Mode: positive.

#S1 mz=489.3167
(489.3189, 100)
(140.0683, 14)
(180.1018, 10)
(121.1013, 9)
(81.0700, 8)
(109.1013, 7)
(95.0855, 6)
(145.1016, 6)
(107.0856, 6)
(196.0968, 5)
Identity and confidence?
Likely formula C27H46O6 ([M+Na]+, ion C27H46NaO6+). Confidence 0.75. RT 3.4 min.
Fragment ions: 81.0700 = C6H9+; 95.0855 = C7H11+; 107.0856 = C8H11+; 109.1013 = C8H13+; 121.1013 = C9H13+; 145.1016 = C11H13+; 489.3189 = C27H46NaO6+ precursor

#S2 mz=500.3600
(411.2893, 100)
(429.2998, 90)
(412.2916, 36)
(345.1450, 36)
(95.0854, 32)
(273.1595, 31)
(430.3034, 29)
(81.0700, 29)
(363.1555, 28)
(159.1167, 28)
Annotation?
Ion formula probably C27H50NO7+. A better scan would help confirm this. Confidence 0.65. RT 3.4 min.
Fragment ions: 81.0700 = C6H9+; 95.0854 = C7H11+; 159.1167 = C12H15+; 411.2893 = C27H39O3+ loss of H11NO4; 429.2998 = C27H41O4+ loss of H9NO3

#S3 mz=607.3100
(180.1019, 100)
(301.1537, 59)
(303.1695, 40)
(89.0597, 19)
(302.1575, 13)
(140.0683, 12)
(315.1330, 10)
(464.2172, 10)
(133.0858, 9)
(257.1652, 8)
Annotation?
Likely formula C33H42N4O7 ([M+H]+, ion C33H43N4O7+). Likely class: Tetrapyrroles and derivatives. Confidence 0.89. RT 3.3 min.
Fragment ions: 140.0683 = C5H8N4O+•; 180.1019 = C10H14NO2+; 257.1652 = C16H21N2O+; 301.1537 = C17H21N2O3+; 303.1695 = C17H23N2O3+; 315.1330 = C17H19N2O4+; 464.2172 = C26H30N3O5+

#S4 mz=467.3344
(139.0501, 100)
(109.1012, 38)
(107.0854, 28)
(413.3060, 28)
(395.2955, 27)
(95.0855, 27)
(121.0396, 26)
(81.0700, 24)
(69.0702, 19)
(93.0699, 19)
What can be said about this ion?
Ion formula probably C27H47O6+. Confidence 0.50. RT 3.5 min.
Fragment ions: 69.0702 = C5H9+; 81.0700 = C6H9+; 93.0699 = C7H9+; 95.0855 = C7H11+; 107.0854 = C8H11+; 109.1012 = C8H13+; 395.2955 = C27H39O2+ loss of H8O4; 413.3060 = C27H41O3+ loss of 3 H2O

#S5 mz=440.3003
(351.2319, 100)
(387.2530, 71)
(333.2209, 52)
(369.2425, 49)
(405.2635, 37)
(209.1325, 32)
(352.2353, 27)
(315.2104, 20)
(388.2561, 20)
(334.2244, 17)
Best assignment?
Likely formula C24H38O6 ([M+NH4]+, ion C24H42NO6+). Likely class: Steroids and steroid derivatives. Confidence 0.89. RT 3.4 min.
Fragment ions: 209.1325 = C16H17+; 351.2319 = C24H31O2+ loss of H11NO4; 369.2425 = C24H33O3+ loss of H9NO3; 387.2530 = C24H35O4+ loss of 2 H2O + NH3; 405.2635 = C24H37O5+ loss of H2O + NH3
Candidates for C24H38O6 [M+NH4]+, with the chance of each: CC(CCC(=O)O)C1CCC2C3C(=O)C(O)C4CC(O)CCC4(C)C3CC(O)C12C 0.15; CC(CCC(=O)O)C1CCC2C3C(O)CC4CC(O)CCC4(C)C3C(=O)C(O)C12C 0.11; CC(CCC(=O)O)C1CCC2C3C(O)CC4CC(=O)C(O)CC4(C)C3CC(O)C12C 0.05; none of these 0.69

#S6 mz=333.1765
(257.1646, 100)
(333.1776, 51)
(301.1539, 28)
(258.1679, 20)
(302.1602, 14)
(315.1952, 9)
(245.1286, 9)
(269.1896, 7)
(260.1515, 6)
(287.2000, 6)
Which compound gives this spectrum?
No formula scored well. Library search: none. RT 3.3 min.

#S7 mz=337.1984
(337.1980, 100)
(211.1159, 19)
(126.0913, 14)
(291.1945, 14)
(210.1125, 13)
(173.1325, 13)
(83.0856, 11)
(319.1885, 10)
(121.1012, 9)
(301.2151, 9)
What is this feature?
Ion formula probably C17H30NaO5+. A better scan would help confirm this. Confidence 0.61. RT 3.2 min.
Fragment ions: 83.0856 = C6H11+; 121.1012 = C9H13+; 173.1325 = C13H17+; 291.1945 = C16H28NaO3+ loss of CH2O2; 319.1885 = C17H28NaO4+ loss of H2O; 337.1980 = C17H30NaO5+ precursor

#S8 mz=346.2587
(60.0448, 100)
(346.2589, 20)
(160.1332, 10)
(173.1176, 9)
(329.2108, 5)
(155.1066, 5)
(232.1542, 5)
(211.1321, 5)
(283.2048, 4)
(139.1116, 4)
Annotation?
Ion formula C18H36NO5+; adduct and structure open. A better scan would help confirm this. Confidence 0.90. RT 3.2 min.
Fragment ions: 60.0448 = C2H6NO+; 155.1066 = C9H15O2+; 160.1332 = C8H18NO2+; 173.1176 = C9H17O3+; 232.1542 = C11H22NO4+; 346.2589 = C18H36NO5+ precursor

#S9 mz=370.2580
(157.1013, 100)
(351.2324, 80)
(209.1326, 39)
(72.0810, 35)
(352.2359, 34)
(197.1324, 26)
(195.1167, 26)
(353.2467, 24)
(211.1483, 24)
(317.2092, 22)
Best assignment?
Ion formula C20H36NO5+; adduct and structure open. A better scan would help confirm this. Confidence 0.96. RT 3.3 min.
Fragment ions: 157.1013 = C12H13+; 195.1167 = C15H15+; 197.1324 = C15H17+

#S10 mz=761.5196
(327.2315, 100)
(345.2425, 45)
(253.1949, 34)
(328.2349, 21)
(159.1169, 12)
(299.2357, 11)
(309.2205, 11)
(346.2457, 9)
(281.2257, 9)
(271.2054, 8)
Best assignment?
Ion formula probably C44H73O10+. Confidence 0.75. RT 3.4 min.
Fragment ions: 159.1169 = C12H15+; 253.1949 = C19H25+; 271.2054 = C19H27O+; 281.2257 = C21H29+; 299.2357 = C21H31O+; 309.2205 = C22H29O+; 327.2315 = C22H31O2+; 345.2425 = C22H33O3+
Candidates for C22H36O5 [2M+H]+, with the chance of each: Bisnorcholic acid, CC(C(=O)O)C1CCC2C3C(O)CC4CC(O)CCC4(C)C3CC(O)C12C 0.30; Dinoravicholic acid, CC(C(=O)O)C1C(O)CC2C3C(O)CC4CC(O)CCC4(C)C3CCC21C 0.13; Dinorhyocholic acid, CC(C(=O)O)C1CCC2C3C(O)C(O)C4CC(O)CCC4(C)C3CCC12C 0.04; none of these 0.53

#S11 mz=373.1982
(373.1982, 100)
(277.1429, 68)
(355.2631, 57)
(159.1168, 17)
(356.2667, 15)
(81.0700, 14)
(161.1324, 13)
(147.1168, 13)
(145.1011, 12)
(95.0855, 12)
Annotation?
Likely formula C20H30O5 ([M+Na]+, ion C20H30NaO5+). Confidence 0.78. RT 3.4 min.
Fragment ions: 81.0700 = C6H9+; 95.0855 = C7H11+; 145.1011 = C11H13+; 147.1168 = C11H15+; 159.1168 = C12H15+; 161.1324 = C12H17+; 277.1429 = C16H21O4+ loss of C4H9NaO; 373.1982 = C20H30NaO5+ precursor

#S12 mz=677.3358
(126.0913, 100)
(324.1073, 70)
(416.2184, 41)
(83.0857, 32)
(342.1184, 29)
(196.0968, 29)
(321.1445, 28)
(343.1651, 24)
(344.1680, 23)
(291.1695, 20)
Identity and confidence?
Fragments with one fitting formula: 83.0857 C6H11+. No formula scored well. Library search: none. RT 3.2 min.

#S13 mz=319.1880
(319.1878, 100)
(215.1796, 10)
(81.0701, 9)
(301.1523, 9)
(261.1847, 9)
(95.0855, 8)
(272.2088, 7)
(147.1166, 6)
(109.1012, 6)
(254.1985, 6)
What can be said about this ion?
Likely formula C17H28O4 ([M+Na]+, ion C17H28NaO4+). Confidence 0.73. RT 3.5 min.
Fragment ions: 81.0701 = C6H9+; 95.0855 = C7H11+; 109.1012 = C8H13+; 147.1166 = C11H15+; 215.1796 = C16H23+; 261.1847 = C17H25O2+ loss of H3NaO2; 319.1878 = C17H28NaO4+ precursor

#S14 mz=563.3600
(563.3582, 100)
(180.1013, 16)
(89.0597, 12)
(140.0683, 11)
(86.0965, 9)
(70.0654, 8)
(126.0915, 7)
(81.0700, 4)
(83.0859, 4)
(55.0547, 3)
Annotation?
Fragments with one fitting formula: 126.0915 C7H12NO+, 89.0597 C4H9O2+, 86.0965 C5H12N+, 83.0859 C6H11+, 81.0700 C6H9+, 70.0654 C4H8N+, 55.0547 C4H7+. Often a marker: 89.0597 (polyethylene glycol unit), 86.0965 (leucine or isoleucine immonium), 70.0654 (proline immonium); isomers are possible. No formula scored well. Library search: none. RT 3.4 min.

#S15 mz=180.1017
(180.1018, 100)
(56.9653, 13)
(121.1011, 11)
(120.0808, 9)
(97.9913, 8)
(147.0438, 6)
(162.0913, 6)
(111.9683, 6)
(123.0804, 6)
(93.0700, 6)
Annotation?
Ion formula C10H14NO2+; adduct and structure open. Confidence 0.99. RT 3.4 min.
Fragment ions: 93.0700 = C7H9+ loss of C3H5NO2; 120.0808 = C8H10N+ loss of C2H4O2; 121.1011 = C9H13+ loss of CHNO2; 123.0804 = C8H11O+ loss of C2H3NO; 162.0913 = C10H12NO+ loss of H2O; 180.1018 = C10H14NO2+ precursor

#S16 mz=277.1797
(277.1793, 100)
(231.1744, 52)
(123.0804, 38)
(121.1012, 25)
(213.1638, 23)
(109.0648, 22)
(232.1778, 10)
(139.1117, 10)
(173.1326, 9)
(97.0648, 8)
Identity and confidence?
Tentatively 13-Keto-8(14)-Podocarpen-18-oic acid, CC1(C(=O)O)CCCC2(C)C3CCC(=O)C=C3CCC12 (C17H24O3, [M+H]+). Confidence 0.61. RT 3.2 min.
Fragment ions: 97.0648 = C6H9O+; 109.0648 = C7H9O+; 121.1012 = C9H13+; 123.0804 = C8H11O+; 139.1117 = C9H15O+; 173.1326 = C13H17+; 213.1638 = C16H21+ loss of CH2O2 + H2O; 231.1744 = C16H23O+ loss of CH2O2; 277.1793 = C17H25O3+ precursor
Candidates for C17H24O3 [M+H]+, with the chance of each: 13-Keto-8(14)-Podocarpen-18-oic acid, CC1(C(=O)O)CCCC2(C)C3CCC(=O)C=C3CCC12 0.61; CC1(C(=O)O)CCC2C(CCC3=CC(=O)CCC32C)C1 0.04; CC(C)=C1CC(C)(C(=O)O)C23CCCC12CC(=O)CC3 0.03; none of these 0.32

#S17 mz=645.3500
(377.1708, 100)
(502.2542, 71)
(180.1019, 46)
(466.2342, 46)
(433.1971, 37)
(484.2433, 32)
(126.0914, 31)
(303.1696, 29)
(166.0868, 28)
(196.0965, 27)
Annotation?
Likely formula C33H48N4O9 ([M+H]+, ion C33H49N4O9+). Confidence 0.73. RT 3.3 min.
Fragment ions: 126.0914 = C7H12NO+; 166.0868 = C9H12NO2+; 180.1019 = C10H14NO2+; 196.0965 = C10H14NO3+; 303.1696 = C17H23N2O3+; 377.1708 = C19H25N2O6+; 433.1971 = C22H29N2O7+; 466.2342 = C26H32N3O5+; 484.2433 = C26H34N3O6+; 502.2542 = C26H36N3O7+

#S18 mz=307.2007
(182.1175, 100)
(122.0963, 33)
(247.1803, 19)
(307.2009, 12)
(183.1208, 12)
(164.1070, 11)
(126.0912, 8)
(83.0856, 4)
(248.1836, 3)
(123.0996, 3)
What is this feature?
Ion formula probably C17H27N2O3+. Confidence 0.51. RT 3.5 min.
Fragment ions: 83.0856 = C6H11+; 122.0963 = C8H12N+; 126.0912 = C7H12NO+; 164.1070 = C10H14NO+; 182.1175 = C10H16NO2+; 247.1803 = C15H23N2O+ loss of C2H4O2; 307.2009 = C17H27N2O3+ precursor

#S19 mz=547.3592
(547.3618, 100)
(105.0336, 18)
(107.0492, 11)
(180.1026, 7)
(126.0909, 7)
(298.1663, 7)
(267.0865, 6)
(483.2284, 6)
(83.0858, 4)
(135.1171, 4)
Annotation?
Fragments with one fitting formula: 135.1171 C10H15+, 107.0492 C7H7O+, 83.0858 C6H11+. No formula scored well. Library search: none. RT 3.5 min.

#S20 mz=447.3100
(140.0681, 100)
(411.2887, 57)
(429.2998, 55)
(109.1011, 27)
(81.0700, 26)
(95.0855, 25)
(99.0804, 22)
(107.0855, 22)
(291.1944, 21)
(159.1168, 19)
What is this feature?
Ion formula C27H43O5+; adduct and structure open. Likely class: Steroids and steroid derivatives. Confidence 1.00. RT 3.5 min.
Fragment ions: 81.0700 = C6H9+; 95.0855 = C7H11+; 99.0804 = C6H11O+; 107.0855 = C8H11+; 109.1011 = C8H13+; 159.1168 = C12H15+; 291.1944 = C18H27O3+; 411.2887 = C27H39O3+ loss of 2 H2O; 429.2998 = C27H41O4+ loss of H2O

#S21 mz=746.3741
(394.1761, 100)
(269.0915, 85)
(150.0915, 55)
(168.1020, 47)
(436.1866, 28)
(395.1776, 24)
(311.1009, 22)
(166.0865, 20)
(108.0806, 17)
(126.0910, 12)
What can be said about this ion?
Fragments with one fitting formula: 150.0915 C9H12NO+, 108.0806 C7H10N+. No formula scored well. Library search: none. RT 3.4 min.

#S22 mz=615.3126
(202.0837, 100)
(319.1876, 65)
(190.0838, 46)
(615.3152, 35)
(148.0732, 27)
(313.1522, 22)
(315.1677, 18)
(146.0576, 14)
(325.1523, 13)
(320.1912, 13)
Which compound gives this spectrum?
Likely formula C33H44N4O6 ([M+Na]+, ion C33H44N4NaO6+). Confidence 0.84. RT 3.2 min.
Fragment ions: 146.0576 = C7H9NNaO+; 148.0732 = C7H11NNaO+; 190.0838 = C9H13NNaO2+; 202.0837 = C10H13NNaO2+; 615.3152 = C33H44N4NaO6+ precursor
Candidates for C33H44N4O6 [M+Na]+, with the chance of each: Urobilinogen, CCC1=C(C)C(Cc2[nH]c(Cc3[nH]c(CC4NC(=O)C(C)=C4CC)c(C)c3CCC(=O)O)c(CCC(=O)O)c2C)NC1=O 0.50; CCC1=C(C)C(Cc2[nH]c(Cc3[nH]c(CC4NC(=O)C(CC)=C4C)c(C)c3CCC(=O)O)c(CCC(=O)O)c2C)NC1=O 0.06; none of these 0.44

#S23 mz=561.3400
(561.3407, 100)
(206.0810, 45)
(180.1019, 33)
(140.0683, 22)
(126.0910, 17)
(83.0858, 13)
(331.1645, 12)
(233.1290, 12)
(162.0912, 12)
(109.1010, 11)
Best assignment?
Ion formula probably C32H49O8+. A better scan would help confirm this. Much of the strong signal is not assigned to this ion. RT 3.5 min.

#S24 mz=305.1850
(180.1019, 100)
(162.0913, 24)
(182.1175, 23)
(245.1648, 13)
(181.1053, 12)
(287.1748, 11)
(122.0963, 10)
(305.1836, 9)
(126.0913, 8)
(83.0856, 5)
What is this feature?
Mass differences fit H2O to 287.1748, C2H4O2 to 245.1648. Formula candidates: C17H25N2O3+, score 0.89. The first would be C17H24N2O3 as [M+H]+. If C17H25N2O3+: main product ions: 287.1748 C17H23N2O2+, 245.1648 C15H21N2O+, 182.1175 C10H16NO2+, 180.1019 C10H14NO2+, 162.0913 C10H12NO+, 126.0913 C7H12NO+, 122.0963 C8H12N+, 83.0856 C6H11+. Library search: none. RT 3.4 min.

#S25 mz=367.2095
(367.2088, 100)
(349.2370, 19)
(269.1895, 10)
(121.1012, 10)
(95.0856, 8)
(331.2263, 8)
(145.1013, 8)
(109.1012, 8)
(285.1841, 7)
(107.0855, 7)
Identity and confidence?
Fragments with one fitting formula: 145.1013 C11H13+, 121.1012 C9H13+, 109.1012 C8H13+, 107.0855 C8H11+, 95.0856 C7H11+. No formula scored well. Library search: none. RT 3.3 min.

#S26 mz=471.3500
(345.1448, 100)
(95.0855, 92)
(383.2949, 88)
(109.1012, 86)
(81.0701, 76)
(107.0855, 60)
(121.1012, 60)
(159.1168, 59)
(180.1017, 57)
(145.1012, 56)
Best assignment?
Fragments with one fitting formula: 159.1168 C12H15+, 145.1012 C11H13+, 121.1012 C9H13+, 109.1012 C8H13+, 107.0855 C8H11+, 95.0855 C7H11+, 81.0701 C6H9+. No formula scored well. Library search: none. RT 3.3 min.

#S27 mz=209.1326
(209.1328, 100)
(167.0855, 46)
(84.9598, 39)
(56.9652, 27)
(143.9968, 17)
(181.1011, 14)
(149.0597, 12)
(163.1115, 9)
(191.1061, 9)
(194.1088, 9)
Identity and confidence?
Probably not a sample metabolite as such: calcium adduct ion, CaC10H21N2+. Confidence 0.56. RT 3.5 min.

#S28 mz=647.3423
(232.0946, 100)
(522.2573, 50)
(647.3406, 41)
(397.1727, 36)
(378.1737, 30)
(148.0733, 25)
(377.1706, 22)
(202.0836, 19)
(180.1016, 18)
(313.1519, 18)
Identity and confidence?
Likely formula C34H48N4O7 ([M+Na]+, ion C34H48N4NaO7+). Confidence 0.80. RT 3.2 min.
Fragment ions: 148.0733 = C7H11NNaO+; 180.1016 = C10H14NO2+; 202.0836 = C10H13NNaO2+; 232.0946 = C11H15NNaO3+; 647.3406 = C34H48N4NaO7+ precursor

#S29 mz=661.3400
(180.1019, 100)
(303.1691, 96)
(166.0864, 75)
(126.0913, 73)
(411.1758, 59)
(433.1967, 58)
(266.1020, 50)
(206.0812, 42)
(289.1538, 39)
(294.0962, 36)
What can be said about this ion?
Ion formula probably C33H49N4O10+. Confidence 0.50. RT 3.3 min.
Fragment ions: 126.0913 = C7H12NO+; 166.0864 = C9H12NO2+; 180.1019 = C10H14NO2+; 206.0812 = C11H12NO3+; 266.1020 = C13H16NO5+; 289.1538 = C16H21N2O3+; 294.0962 = C14H16NO6+; 303.1691 = C17H23N2O3+; 411.1758 = C19H27N2O8+; 433.1967 = C22H29N2O7+

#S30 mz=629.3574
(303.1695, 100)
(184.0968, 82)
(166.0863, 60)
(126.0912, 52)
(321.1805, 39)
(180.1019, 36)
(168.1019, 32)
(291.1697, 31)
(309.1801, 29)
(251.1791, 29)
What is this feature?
Ion formula probably C33H49N4O8+. Confidence 0.59. RT 3.5 min.
Fragment ions: 126.0912 = C7H12NO+; 166.0863 = C9H12NO2+; 168.1019 = C9H14NO2+; 180.1019 = C10H14NO2+; 184.0968 = C9H14NO3+; 251.1791 = C19H23+; 291.1697 = C16H23N2O3+; 303.1695 = C17H23N2O3+; 309.1801 = C16H25N2O4+; 321.1805 = C17H25N2O4+

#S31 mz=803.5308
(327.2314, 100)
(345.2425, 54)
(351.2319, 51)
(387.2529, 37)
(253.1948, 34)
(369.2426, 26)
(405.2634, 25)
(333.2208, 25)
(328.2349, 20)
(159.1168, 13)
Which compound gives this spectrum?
Fragments with one fitting formula: 159.1168 C12H15+. No formula scored well. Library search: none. RT 3.4 min.

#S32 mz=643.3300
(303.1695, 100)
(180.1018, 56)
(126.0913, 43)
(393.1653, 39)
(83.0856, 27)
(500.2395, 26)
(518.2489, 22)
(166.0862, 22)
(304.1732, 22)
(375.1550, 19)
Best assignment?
Ion formula probably C33H47N4O9+. A better scan would help confirm this. Confidence 0.62. RT 3.4 min.
Fragment ions: 83.0856 = C6H11+; 126.0913 = C7H12NO+; 166.0862 = C9H12NO2+; 180.1018 = C10H14NO2+; 303.1695 = C17H23N2O3+; 375.1550 = C19H23N2O6+; 393.1653 = C19H25N2O7+; 500.2395 = C26H34N3O7+; 518.2489 = C26H36N3O8+

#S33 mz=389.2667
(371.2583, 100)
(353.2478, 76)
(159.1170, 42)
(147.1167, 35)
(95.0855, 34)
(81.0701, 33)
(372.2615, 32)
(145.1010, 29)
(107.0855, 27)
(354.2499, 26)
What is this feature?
Likely CC(CCC(=O)O)C1CCC2C3C(O)C(O)C4CC(O)CCC4(C)C3CC(O)C12C or a close isomer (C24H40O6, [M+H-2H2O]+). Likely class: Steroids and steroid derivatives. Confidence 0.80. RT 3.3 min.
Fragment ions: 81.0701 = C6H9+; 95.0855 = C7H11+; 107.0855 = C8H11+; 145.1010 = C11H13+; 147.1167 = C11H15+; 159.1170 = C12H15+; 353.2478 = C24H33O2+ loss of 2 H2O; 371.2583 = C24H35O3+ loss of H2O
Candidates, with the chance of each: 3beta,7alpha,12alpha-Trihydroxychol-5-en-24-oic Acid, CC(CCC(=O)O)C1CCC2C3C(O)C=C4CC(O)CCC4(C)C3CC(O)C12C as [M+H-H2O]+ 0.11; CC(CCC(=O)O)C1CCC2C3C(O)C(O)C4CC(O)CCC4(C)C3CC(O)C12C as [M+H-2H2O]+ 0.05; CC(CCC(=O)O)C1CCC2C3C(=O)C(O)C4CC(O)CCC4(C)C3CCC12C as [M+H-H2O]+ 0.04; none of these 0.80

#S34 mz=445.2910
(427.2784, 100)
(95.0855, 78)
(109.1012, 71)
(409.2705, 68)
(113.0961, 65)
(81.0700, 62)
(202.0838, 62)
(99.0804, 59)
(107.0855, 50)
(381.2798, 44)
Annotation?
Ion formula probably C27H41O5+. Confidence 0.81. RT 3.3 min.
Fragment ions: 81.0700 = C6H9+; 95.0855 = C7H11+; 99.0804 = C6H11O+; 107.0855 = C8H11+; 109.1012 = C8H13+; 113.0961 = C7H13O+; 381.2798 = C26H37O2+ loss of CH2O2 + H2O

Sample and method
Source: Rattus norvegicus
Instrument: Q Exactive
Study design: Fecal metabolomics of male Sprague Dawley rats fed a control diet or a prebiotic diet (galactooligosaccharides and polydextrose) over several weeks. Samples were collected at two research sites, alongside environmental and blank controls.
Material: feces
Data set: ONR RatStudy
